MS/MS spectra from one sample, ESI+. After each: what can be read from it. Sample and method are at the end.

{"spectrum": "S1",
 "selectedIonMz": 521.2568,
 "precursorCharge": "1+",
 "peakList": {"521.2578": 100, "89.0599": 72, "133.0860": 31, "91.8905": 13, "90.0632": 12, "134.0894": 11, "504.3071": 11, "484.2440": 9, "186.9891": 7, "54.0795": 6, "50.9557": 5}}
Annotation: Ion C22H42NaO12+, likely [M+Na]+ of C22H42O12; structure open. This ion alone may not settle the call. (p = 0.87). RT = 3.4 min

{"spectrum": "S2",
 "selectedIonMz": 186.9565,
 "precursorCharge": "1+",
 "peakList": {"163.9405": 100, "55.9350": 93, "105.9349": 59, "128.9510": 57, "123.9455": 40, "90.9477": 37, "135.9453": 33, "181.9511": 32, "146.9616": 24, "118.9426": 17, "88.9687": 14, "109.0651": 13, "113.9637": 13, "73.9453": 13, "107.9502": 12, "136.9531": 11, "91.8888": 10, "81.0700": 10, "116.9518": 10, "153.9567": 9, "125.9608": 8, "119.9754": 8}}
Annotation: Likely inorganic or metal-containing ion. (p = 0.80). RT = 3.5 min

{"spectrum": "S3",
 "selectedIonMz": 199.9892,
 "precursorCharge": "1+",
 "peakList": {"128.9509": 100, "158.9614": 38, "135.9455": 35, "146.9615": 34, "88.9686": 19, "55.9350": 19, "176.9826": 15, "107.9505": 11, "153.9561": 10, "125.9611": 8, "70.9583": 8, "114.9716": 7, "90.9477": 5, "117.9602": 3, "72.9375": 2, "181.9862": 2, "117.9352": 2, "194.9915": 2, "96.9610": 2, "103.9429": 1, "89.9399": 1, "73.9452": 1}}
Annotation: Likely inorganic or metal-containing ion. (p = 0.80). RT = 3.6 min

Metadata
Organism or sample type: Mus musculus
MS platform: Q Exactive
Study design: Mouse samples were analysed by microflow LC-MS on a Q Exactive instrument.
Preparation in this study: Microflow LC on a Q Exactive.
Method: microflow LC, Q Exactive
Dataset: 07192021 samples QE data
